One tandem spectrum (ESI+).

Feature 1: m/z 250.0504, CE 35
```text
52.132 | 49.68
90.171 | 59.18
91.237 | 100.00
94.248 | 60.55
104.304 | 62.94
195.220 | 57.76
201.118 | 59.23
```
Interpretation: Ion formula C7H17KNO4S+; adduct and structure open. Another ion of the same compound would help confirm this. Much of the strong signal is not assigned to this ion. Eluted at 26.5 min.

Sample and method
Organism or sample type: Mus musculus
Acquired on: Thermo Q Exactive Orbitrap
Preparation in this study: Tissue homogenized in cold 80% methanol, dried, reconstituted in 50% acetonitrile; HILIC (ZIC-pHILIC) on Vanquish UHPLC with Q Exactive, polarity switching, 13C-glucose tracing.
Sample metadata: genotype: wild type; material: placenta; method: HILIC, polarity switching, 13C-glucose tracing; chromatography: HILIC; SeQuant ZIC-HILIC (150 x 2.1mm,5um)
Study: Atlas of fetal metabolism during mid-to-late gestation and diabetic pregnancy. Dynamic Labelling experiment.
